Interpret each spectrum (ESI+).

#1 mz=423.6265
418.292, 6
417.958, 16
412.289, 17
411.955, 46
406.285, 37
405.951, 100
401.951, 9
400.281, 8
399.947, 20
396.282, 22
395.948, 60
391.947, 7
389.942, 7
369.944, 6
Reads as inorganic or metal-containing ion. Retention time: 331 s.

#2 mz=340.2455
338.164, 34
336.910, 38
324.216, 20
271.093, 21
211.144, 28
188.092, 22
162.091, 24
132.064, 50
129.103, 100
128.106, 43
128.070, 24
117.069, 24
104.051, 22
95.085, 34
By mass alone: 132.064 C5H10NO3+, 128.106 C7H14NO+, 128.070 C6H10NO2+, 117.069 C9H9+, 95.085 C7H11+. Formula: undetermined. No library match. Retention time: 298 s.

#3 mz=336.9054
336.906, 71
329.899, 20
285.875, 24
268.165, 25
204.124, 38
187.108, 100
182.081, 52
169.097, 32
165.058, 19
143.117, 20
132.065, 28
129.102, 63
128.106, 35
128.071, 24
By mass alone: 132.065 C5H10NO3+, 128.106 C7H14NO+. Formula: undetermined. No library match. Retention time: 296 s.

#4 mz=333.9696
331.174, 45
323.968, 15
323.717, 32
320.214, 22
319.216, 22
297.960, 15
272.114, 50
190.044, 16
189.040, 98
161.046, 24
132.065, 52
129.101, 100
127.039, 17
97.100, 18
By mass alone: 132.065 C5H10NO3+, 127.039 C6H7O3+, 97.100 C7H13+. Formula: undetermined. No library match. Retention time: 306 s.

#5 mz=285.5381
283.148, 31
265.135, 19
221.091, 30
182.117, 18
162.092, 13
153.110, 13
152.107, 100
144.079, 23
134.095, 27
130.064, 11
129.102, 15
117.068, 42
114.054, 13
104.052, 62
Formula: undetermined. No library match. Retention time: 295 s.

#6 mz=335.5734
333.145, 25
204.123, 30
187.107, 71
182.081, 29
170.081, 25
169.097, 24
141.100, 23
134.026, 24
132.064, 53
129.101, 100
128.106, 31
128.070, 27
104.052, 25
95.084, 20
By mass alone: 132.064 C5H10NO3+, 128.070 C6H10NO2+, 95.084 C7H11+. Formula: undetermined. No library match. Retention time: 297 s.

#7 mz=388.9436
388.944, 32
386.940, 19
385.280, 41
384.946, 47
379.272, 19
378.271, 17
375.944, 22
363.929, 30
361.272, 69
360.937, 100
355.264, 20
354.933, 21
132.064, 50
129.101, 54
By mass alone: 132.064 C5H10NO3+. Formula: undetermined. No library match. Retention time: 327 s.

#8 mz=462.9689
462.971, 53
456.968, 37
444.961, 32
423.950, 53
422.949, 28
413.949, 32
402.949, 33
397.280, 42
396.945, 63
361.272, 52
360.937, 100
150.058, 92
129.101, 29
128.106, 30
By mass alone: 128.106 C7H14NO+. Formula: undetermined. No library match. Retention time: 308 s.

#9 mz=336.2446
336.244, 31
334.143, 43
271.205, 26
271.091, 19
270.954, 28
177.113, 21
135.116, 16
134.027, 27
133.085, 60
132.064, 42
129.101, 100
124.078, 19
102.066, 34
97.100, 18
By mass alone: 135.116 C10H15+, 133.085 C6H13O3+, 132.064 C5H10NO3+, 97.100 C7H13+. Formula: undetermined. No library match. Retention time: 320 s.

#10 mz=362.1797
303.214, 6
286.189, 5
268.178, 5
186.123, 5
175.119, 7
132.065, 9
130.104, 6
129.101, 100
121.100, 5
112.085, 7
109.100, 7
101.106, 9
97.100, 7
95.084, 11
By mass alone: 132.065 C5H10NO3+, 112.085 C5H10N3+, 109.100 C8H13+, 101.106 C5H13N2+, 97.100 C7H13+, 95.084 C7H11+. Formula: undetermined. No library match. Retention time: 303 s.

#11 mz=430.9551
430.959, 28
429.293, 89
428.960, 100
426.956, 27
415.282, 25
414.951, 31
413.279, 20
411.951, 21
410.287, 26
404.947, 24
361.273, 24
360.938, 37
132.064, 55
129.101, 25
By mass alone: 132.064 C5H10NO3+. Formula: undetermined. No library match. Retention time: 329 s.

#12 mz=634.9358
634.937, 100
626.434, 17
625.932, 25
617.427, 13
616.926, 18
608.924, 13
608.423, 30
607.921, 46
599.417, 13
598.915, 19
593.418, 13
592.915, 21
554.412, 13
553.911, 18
Mass differences fit HCN to 607.921. Formula: undetermined. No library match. Retention time: 332 s.

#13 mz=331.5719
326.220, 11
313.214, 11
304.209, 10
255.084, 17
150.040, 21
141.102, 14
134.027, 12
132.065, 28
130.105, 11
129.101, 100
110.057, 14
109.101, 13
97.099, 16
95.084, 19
By mass alone: 109.101 C8H13+, 95.084 C7H11+. Formula: undetermined. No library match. Retention time: 323 s.

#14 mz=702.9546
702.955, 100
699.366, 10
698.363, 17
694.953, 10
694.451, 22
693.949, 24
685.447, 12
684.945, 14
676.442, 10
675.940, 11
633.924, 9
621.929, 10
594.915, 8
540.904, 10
Mass differences fit HCN to 675.940. Formula: undetermined. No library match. Retention time: 308 s.

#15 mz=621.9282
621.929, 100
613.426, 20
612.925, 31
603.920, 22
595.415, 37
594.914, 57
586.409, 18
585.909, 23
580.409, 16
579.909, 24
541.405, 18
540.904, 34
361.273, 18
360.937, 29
Mass differences fit HCN to 594.914. Formula: undetermined. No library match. Retention time: 313 s.

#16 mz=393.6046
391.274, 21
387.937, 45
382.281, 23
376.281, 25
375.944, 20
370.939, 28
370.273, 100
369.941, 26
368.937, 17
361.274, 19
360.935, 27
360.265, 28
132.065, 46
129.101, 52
By mass alone: 132.065 C5H10NO3+. Formula: undetermined. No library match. Retention time: 327 s.

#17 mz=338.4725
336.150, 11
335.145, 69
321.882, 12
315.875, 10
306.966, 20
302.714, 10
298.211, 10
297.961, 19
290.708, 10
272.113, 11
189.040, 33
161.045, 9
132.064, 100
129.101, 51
By mass alone: 132.064 C5H10NO3+. Formula: undetermined. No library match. Retention time: 305 s.

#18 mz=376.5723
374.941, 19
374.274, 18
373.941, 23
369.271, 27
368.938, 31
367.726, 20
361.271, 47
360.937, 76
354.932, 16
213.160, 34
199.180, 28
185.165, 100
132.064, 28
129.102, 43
By mass alone: 132.064 C5H10NO3+. Formula: undetermined. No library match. Retention time: 321 s.

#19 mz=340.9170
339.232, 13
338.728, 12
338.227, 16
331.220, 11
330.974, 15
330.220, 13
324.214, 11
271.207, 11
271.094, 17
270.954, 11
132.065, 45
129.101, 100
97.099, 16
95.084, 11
By mass alone: 132.065 C5H10NO3+, 95.084 C7H11+. Formula: undetermined. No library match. Retention time: 322 s.

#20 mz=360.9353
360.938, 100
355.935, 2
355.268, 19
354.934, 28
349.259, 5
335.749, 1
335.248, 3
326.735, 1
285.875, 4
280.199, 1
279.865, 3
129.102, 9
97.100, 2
By mass alone: 97.100 C7H13+. Formula: undetermined. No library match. Retention time: 320 s.

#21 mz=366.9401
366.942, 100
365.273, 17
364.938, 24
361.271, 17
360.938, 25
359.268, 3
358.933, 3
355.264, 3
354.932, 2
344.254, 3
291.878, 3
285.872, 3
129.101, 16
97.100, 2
By mass alone: 97.100 C7H13+. Formula: undetermined. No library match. Retention time: 305 s.

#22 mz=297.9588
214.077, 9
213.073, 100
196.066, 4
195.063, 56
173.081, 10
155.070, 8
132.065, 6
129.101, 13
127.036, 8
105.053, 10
Formula: undetermined. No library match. Retention time: 311 s.

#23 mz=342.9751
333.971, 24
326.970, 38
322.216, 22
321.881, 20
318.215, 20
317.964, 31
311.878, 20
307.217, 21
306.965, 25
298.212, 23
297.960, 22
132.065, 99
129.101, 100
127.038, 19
By mass alone: 132.065 C5H10NO3+, 127.038 C6H7O3+. Formula: undetermined. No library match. Retention time: 306 s.

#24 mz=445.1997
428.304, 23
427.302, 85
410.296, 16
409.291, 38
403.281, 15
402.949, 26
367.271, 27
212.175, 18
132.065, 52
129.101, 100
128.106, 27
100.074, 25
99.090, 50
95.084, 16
By mass alone: 132.065 C5H10NO3+, 128.106 C7H14NO+, 99.090 C5H11N2+, 95.084 C7H11+. Formula: undetermined. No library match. Retention time: 303 s.

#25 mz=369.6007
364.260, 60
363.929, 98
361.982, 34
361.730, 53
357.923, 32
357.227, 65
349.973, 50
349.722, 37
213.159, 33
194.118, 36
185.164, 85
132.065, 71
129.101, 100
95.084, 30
By mass alone: 132.065 C5H10NO3+. Formula: undetermined. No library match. Retention time: 301 s.

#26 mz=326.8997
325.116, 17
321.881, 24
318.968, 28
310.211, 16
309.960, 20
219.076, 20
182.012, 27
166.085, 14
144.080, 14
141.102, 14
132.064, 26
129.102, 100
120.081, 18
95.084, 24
By mass alone: 95.084 C7H11+. Formula: undetermined. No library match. Retention time: 324 s.

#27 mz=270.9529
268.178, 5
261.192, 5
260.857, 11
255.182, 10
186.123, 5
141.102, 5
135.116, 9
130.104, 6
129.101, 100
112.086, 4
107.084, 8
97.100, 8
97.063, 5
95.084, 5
Formula: undetermined. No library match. Retention time: 322 s.

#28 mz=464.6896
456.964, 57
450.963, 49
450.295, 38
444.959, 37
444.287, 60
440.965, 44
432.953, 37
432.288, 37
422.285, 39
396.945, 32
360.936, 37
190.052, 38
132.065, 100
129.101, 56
By mass alone: 132.065 C5H10NO3+. Formula: undetermined. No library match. Retention time: 329 s.

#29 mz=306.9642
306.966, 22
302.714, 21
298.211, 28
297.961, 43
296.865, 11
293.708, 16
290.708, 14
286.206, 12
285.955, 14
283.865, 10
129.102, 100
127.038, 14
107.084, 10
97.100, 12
By mass alone: 97.100 C7H13+. Formula: undetermined. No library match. Retention time: 312 s.

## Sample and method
Species: Photorhabdus or Xenorhabdus
MS platform: impact
Study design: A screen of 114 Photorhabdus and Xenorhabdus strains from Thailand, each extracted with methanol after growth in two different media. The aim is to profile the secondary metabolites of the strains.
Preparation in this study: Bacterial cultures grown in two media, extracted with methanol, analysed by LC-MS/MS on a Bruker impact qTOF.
This injection: method: Bruker impact qTOF LC-MS/MS; extract: methanol; material: bacterial culture extract
Title: PhotoXeno Thai screen
Tags: Thailand, Bacteria, Xenorhabdus, Photorhabdus
